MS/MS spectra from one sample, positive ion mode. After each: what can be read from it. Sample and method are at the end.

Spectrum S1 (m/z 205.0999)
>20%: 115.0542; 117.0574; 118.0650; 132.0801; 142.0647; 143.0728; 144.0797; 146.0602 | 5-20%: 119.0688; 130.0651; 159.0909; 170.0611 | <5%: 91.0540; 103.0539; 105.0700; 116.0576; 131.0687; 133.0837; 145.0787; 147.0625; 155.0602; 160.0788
Ion C11H13N2O2+, likely [M+H]+ of C11H12N2O2; structure open. Class: Indoles and derivatives. Elutes at 14.6 min.
Annotated peaks: m/z 91.0540 C7H7+; m/z 115.0542 C9H7+ (C2H6N2O2 lost); m/z 118.0650 C8H8N+ (C3H5NO2 lost); m/z 130.0651 C9H8N+ (C2H5NO2 lost); m/z 132.0801 C9H10N+ (C2H3NO2 lost); m/z 142.0647 C10H8N+ (CH5NO2 lost); m/z 144.0797 C10H10N+ (CH3NO2 lost); m/z 146.0602 C9H8NO+ (C2H5NO lost); m/z 159.0909 C10H11N2+ (CH2O2 lost); m/z 170.0611 C11H8NO+ (H2O + NH3 lost)
Possible structures for C11H12N2O2 [M+H]+ (probability): Tryptophan, NC(Cc1c[nH]c2ccccc12)C(=O)O 16%; not listed 84%

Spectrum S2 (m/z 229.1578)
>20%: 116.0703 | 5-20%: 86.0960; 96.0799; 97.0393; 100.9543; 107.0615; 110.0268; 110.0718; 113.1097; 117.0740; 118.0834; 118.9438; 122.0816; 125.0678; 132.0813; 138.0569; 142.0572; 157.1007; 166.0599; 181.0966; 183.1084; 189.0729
Ion C11H21N2O3+, likely [M+H]+ of C11H20N2O3; structure open. This scan alone may not settle the call. Elutes at 14.8 min.
Annotated peaks: m/z 86.0960 C5H12N+; m/z 96.0799 C6H10N+; m/z 97.0393 C4H5N2O+; m/z 107.0615 C6H7N2+; m/z 116.0703 C5H10NO2+; m/z 122.0816 C4H12NO3+; m/z 132.0813 C9H10N+ (C2H11NO3 lost); m/z 181.0966 C9H13N2O2+ (C2H8O lost)

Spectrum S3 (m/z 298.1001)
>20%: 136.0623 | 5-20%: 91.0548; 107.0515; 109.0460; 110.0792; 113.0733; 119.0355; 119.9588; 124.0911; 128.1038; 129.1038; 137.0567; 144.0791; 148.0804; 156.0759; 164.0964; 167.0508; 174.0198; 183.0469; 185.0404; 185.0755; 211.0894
Tentatively 5'-methylthioadenosine, CSCC1OC(n2cnc3c(N)ncnc32)C(O)C1O or a related isomer (C11H15N5O3S, [M+H]+). Elutes at 15.0 min.
Annotated peaks: m/z 91.0548 C7H7+; m/z 119.0355 C5H3N4+; m/z 129.1038 C6H13N2O+; m/z 136.0623 C5H6N5+; m/z 156.0759 C6H10N3O2+; m/z 185.0755 C8H13N2OS+; m/z 211.0894 C10H15N2OS+ (CHN3O2 lost)
Possible structures for C11H15N5O3S [M+H]+ (probability): 5'-methylthioadenosine, CSCC1OC(n2cnc3c(N)ncnc32)C(O)C1O 38%; not listed 62%

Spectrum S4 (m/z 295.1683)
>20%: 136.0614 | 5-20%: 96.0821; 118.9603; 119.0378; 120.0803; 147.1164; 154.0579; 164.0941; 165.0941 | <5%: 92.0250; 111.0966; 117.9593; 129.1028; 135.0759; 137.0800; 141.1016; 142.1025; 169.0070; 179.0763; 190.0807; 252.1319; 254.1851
Small ions: 96.0821 C6H10N+. Formula candidates: C15H23N2O4+, score 0.08. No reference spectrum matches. Elutes at 15.0 min.

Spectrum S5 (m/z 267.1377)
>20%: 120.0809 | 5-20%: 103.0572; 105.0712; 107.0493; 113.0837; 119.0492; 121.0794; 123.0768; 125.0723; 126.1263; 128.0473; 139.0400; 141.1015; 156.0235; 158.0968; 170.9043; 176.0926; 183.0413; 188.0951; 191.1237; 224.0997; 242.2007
Tentative composition C13H19N2O4+. This scan alone may not settle the call. Elutes at 15.2 min.
Annotated peaks: m/z 105.0712 C8H9+; m/z 107.0493 C7H7O+; m/z 119.0492 C8H7O+; m/z 120.0809 C8H10N+; m/z 123.0768 C3H11N2O3+; m/z 125.0723 C6H9N2O+; m/z 126.1263 C8H16N+; m/z 139.0400 C7H7O3+; m/z 141.1015 C7H13N2O+; m/z 158.0968 C11H12N+; m/z 176.0926 C7H14NO4+ (C6H5N lost); m/z 183.0413 C7H7N2O4+ (C6H12 lost)

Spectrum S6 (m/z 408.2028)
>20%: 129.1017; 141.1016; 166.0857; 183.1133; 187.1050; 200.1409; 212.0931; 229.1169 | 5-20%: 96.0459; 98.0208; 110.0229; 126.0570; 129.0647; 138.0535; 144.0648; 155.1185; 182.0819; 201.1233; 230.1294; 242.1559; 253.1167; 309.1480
Tentative composition C16H30N3O9+. This scan alone may not settle the call. Elutes at 15.4 min.
Annotated peaks: m/z 96.0459 C5H6NO+; m/z 110.0229 C5H4NO2+; m/z 129.0647 C5H9N2O2+; m/z 129.1017 C6H13N2O+; m/z 138.0535 C7H8NO2+; m/z 141.1016 C7H13N2O+; m/z 144.0648 C6H10NO3+; m/z 155.1185 C8H15N2O+; m/z 166.0857 C9H12NO2+; m/z 182.0819 C9H12NO3+; m/z 183.1133 C9H15N2O2+; m/z 201.1233 C9H17N2O3+; m/z 212.0931 C10H14NO4+; m/z 229.1169 C10H17N2O4+; m/z 230.1294 C13H16N3O+

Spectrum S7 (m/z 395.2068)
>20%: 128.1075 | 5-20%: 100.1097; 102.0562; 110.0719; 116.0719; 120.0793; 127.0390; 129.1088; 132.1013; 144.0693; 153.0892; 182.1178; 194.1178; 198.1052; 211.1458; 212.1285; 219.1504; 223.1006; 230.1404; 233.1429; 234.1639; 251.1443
Small ions: 116.0719 C5H10NO2+, 102.0562 C4H8NO2+. No formula scored well. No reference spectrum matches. Elutes at 15.7 min.

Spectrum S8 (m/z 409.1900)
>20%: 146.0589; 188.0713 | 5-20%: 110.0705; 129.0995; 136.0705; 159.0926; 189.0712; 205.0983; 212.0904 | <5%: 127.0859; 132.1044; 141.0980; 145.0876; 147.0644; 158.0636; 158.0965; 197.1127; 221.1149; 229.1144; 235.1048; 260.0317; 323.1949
Ion C22H25N4O4+, likely [M+H]+ of C22H24N4O4; structure open. Elutes at 15.8 min.
Annotated peaks: m/z 110.0705 C5H8N3+; m/z 127.0859 C6H11N2O+; m/z 136.0705 C3H10N3O3+; m/z 159.0926 C10H11N2+; m/z 188.0713 C11H10NO2+; m/z 189.0712 C15H9+; m/z 205.0983 C11H13N2O2+

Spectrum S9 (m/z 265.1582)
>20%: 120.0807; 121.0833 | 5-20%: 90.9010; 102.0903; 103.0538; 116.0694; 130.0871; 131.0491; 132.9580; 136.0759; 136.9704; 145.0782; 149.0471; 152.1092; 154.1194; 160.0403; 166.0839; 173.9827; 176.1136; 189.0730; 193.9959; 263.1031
Tentative composition C14H21N2O3+. Class: Carboxylic acids and derivatives. Elutes at 16.2 min.
Annotated peaks: m/z 102.0903 C5H12NO+; m/z 103.0538 C8H7+; m/z 116.0694 C5H10NO2+; m/z 120.0807 C8H10N+; m/z 130.0871 C6H12NO2+; m/z 131.0491 C9H7O+; m/z 136.0759 C8H10NO+
Possible structures for C14H20N2O3 [M+H]+ (probability): 2-(butylcarbamoylamino)-3-phenylpropanoic acid, CCCCNC(=O)NC(Cc1ccccc1)C(=O)O 16%; 2-(4-aminopentanoylamino)-3-phenylpropanoic acid, CC(N)CCC(=O)NC(Cc1ccccc1)C(=O)O 3%; not listed 81%

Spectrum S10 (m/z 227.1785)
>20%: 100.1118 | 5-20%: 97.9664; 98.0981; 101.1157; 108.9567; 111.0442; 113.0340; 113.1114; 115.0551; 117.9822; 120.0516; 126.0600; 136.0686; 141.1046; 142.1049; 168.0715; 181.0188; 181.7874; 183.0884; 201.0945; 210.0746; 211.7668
The ion is C12H23N2O2+. This scan alone may not settle the call. Much of the strong signal is not assigned to this ion. Elutes at 16.4 min.

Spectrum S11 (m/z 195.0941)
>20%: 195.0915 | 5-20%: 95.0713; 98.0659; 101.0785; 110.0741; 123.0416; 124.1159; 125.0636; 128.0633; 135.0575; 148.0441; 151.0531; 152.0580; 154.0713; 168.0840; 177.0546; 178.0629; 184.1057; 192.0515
The ion is C13H11N2+. This scan alone may not settle the call. Elutes at 16.4 min.

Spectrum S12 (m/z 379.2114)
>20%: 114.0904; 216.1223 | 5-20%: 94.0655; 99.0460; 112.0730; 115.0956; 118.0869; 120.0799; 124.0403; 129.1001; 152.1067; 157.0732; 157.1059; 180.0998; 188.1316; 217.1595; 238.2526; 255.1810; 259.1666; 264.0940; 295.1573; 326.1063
Tentative composition C16H31N2O8+. This scan alone may not settle the call. Elutes at 16.6 min.
Annotated peaks: m/z 94.0655 C6H8N+; m/z 114.0904 C6H12NO+; m/z 118.0869 C5H12NO2+; m/z 120.0799 C8H10N+; m/z 124.0403 C6H6NO2+; m/z 152.1067 C9H14NO+; m/z 216.1223 C10H18NO4+; m/z 217.1595 C15H21O+; m/z 259.1666 C12H23N2O4+

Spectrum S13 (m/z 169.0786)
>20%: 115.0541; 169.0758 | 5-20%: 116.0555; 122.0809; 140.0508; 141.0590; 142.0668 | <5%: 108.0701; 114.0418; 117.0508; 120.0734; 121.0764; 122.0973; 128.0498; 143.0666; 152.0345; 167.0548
Ion C11H9N2+, likely [M+H]+ of C11H8N2; structure open. This scan alone may not settle the call. Elutes at 16.7 min.
Annotated peaks: m/z 115.0541 C9H7+ (C2H2N2 lost); m/z 128.0498 C9H6N+ (C2H3N lost); m/z 140.0508 C10H6N+ (CH3N lost); m/z 142.0668 C10H8N+ (HCN lost); m/z 169.0758 C11H9N2+ (precursor)

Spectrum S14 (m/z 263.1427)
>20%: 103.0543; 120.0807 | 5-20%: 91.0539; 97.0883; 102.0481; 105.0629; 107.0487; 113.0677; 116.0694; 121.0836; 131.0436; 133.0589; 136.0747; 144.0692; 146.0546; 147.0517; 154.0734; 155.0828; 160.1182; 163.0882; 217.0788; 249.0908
Tentative composition C14H19N2O3+. Class: Carboxylic acids and derivatives. Elutes at 16.7 min.
Annotated peaks: m/z 91.0539 C7H7+; m/z 103.0543 C8H7+; m/z 107.0487 C7H7O+; m/z 116.0694 C5H10NO2+; m/z 120.0807 C8H10N+; m/z 131.0436 C4H7N2O3+; m/z 136.0747 C8H10NO+; m/z 155.0828 C7H11N2O2+; m/z 163.0882 C9H11N2O+

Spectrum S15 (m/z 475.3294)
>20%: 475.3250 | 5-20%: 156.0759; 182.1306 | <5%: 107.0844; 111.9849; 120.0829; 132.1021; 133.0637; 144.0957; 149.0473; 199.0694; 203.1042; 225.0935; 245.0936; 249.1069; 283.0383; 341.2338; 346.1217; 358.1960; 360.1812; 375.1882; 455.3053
Ion C24H44N4NaO4+, likely [M+Na]+ of C24H44N4O4; structure open. Another ion of the same compound would help confirm this. Elutes at 18.1 min.
Annotated peaks: m/z 132.1021 C6H14NO2+; m/z 199.0694 C6H12N2NaO4+; m/z 341.2338 C18H30N4NaO+; m/z 358.1960 C19H29NNaO4+; m/z 475.3250 C24H44N4NaO4+ (precursor)

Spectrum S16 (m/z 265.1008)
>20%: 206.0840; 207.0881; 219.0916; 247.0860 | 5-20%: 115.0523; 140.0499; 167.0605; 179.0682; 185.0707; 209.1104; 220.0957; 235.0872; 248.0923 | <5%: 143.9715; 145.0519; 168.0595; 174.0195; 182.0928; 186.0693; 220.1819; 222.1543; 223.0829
Likely Perlolyrine, OCc1ccc(-c2nccc3c2[nH]c2ccccc23)o1 (C16H12N2O2, [M+H]+). Elutes at 18.3 min.
Annotated peaks: m/z 140.0499 C10H6N+; m/z 167.0605 C11H7N2+ (C5H6O2 lost); m/z 185.0707 C11H9N2O+ (C5H4O lost); m/z 219.0916 C15H11N2+ (CH2O2 lost); m/z 235.0872 C15H11N2O+ (CH2O lost); m/z 247.0860 C16H11N2O+ (H2O lost)
Possible structures for C16H12N2O2 [M+H]+ (probability): Perlolyrine, OCc1ccc(-c2nccc3c2[nH]c2ccccc23)o1 71%; not listed 29%

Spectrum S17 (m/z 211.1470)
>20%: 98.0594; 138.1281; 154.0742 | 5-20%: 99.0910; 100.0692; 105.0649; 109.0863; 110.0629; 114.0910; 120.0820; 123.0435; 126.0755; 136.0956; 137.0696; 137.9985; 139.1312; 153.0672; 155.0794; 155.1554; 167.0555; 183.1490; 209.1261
Tentatively Cyclo(proline-leucine), CC(C)CC1NC(=O)C2CCCN2C1=O or a related isomer (C11H18N2O2, [M+H]+). Class: Carboxylic acids and derivatives. Elutes at 18.6 min.
Annotated peaks: m/z 98.0594 C5H8NO+; m/z 99.0910 C5H11N2+; m/z 105.0649 C3H9N2O2+; m/z 114.0910 C6H12NO+ (C5H7NO lost); m/z 120.0820 C8H10N+ (C3H9NO2 lost); m/z 123.0435 C7H7O2+ (C4H12N2 lost); m/z 137.0696 C7H9N2O+ (C4H10O lost); m/z 138.1281 C9H16N+ (C2H3NO2 lost); m/z 153.0672 C7H9N2O2+ (C4H10 lost); m/z 155.1554 C9H19N2+ (C2O2 lost); m/z 183.1490 C10H19N2O+ (CO lost)
Possible structures for C11H18N2O2 [M+H]+ (probability): Cyclo(proline-leucine), CC(C)CC1NC(=O)C2CCCN2C1=O 68%; not listed 32%

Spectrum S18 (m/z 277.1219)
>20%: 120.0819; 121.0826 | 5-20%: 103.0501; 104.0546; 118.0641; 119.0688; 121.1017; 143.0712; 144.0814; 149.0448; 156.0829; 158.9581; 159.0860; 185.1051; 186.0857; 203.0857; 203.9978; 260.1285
Ion C14H17N2O4+, likely [M+H]+ of C14H16N2O4; structure open. Class: Carboxylic acids and derivatives. This scan alone may not settle the call. Elutes at 18.9 min.
Annotated peaks: m/z 103.0501 C3H7N2O2+; m/z 118.0641 C8H8N+; m/z 119.0688 C5H11O3+; m/z 120.0819 C8H10N+; m/z 121.1017 C9H13+; m/z 143.0712 C7H11O3+; m/z 144.0814 C10H10N+
Possible structures for C14H18N2O5 [M+H-H2O]+ (probability): Glutamylphenylalanine, NC(CCC(=O)NC(Cc1ccccc1)C(=O)O)C(=O)O 11%; not listed 89%

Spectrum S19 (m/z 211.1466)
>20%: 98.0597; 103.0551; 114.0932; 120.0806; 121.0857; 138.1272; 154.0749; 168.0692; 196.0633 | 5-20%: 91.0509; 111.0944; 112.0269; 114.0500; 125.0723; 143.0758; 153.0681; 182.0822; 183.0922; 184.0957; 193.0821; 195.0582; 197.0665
The ion is C11H19N2O2+. This scan alone may not settle the call. Much of the strong signal is not assigned to this ion. Elutes at 19.0 min.

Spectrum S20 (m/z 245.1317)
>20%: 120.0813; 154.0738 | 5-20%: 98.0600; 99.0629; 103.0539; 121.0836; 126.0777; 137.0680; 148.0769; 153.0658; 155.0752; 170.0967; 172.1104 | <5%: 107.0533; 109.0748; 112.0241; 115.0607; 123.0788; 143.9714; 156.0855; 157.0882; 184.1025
[M+H]+ of C14H16N2O2; probably cyclo(L-Phe-D-Pro), O=C1NC(Cc2ccccc2)C(=O)N2CCCC12 or a near isomer. Class: Carboxylic acids and derivatives. Elutes at 19.9 min.
Annotated peaks: m/z 98.0600 C5H8NO+; m/z 103.0539 C8H7+; m/z 120.0813 C8H10N+; m/z 148.0769 C9H10NO+ (C5H7NO lost); m/z 153.0658 C7H9N2O2+ (C7H8 lost); m/z 170.0967 C12H12N+ (C2H5NO2 lost)
Possible structures for C14H16N2O2 [M+H]+ (probability): cyclo(L-Phe-D-Pro), O=C1NC(Cc2ccccc2)C(=O)N2CCCC12 82%; not listed 18%

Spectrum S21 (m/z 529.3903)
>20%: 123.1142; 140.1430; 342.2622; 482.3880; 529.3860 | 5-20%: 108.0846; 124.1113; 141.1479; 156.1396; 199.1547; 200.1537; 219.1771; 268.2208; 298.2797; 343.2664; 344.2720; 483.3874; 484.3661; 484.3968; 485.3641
Tentative composition C28H53N2O7+. Elutes at 23.0 min.
Annotated peaks: m/z 124.1113 C8H14N+; m/z 140.1430 C9H18N+; m/z 156.1396 C9H18NO+; m/z 342.2622 C19H36NO4+; m/z 484.3661 C27H50NO6+ (CH3NO lost); m/z 529.3860 C28H53N2O7+ (precursor)

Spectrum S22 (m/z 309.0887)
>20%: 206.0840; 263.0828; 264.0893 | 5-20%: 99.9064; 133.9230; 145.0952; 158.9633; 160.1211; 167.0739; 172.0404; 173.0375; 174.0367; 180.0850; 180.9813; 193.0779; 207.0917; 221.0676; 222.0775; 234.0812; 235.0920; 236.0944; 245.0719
Ion C17H13N2O4+, likely [M+H]+ of C17H12N2O4; structure open. Elutes at 23.4 min.
Annotated peaks: m/z 172.0404 C10H6NO2+; m/z 193.0779 C13H9N2+; m/z 207.0917 C14H11N2+; m/z 245.0719 C16H9N2O+ (CH2O2 + H2O lost); m/z 263.0828 C16H11N2O2+ (CH2O2 lost)
Possible structures for C17H12N2O4 [M+H]+ (probability): Flazin, O=C(O)c1cc2c([nH]c3ccccc32)c(-c2ccc(CO)o2)n1 47%; not listed 53%

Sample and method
Source: Pseudomonas aeruginosa
Mass spectrometer: maXis
Preparation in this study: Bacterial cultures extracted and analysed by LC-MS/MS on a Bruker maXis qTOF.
Strain: PAO1 phzF2 transposon mutant
Genotype: phzF2 transposon insertion mutant
Treatment: phenazine-1-carboxylic acid
Project: Paeruginosa PAO1 - PhzF2 metabolomics
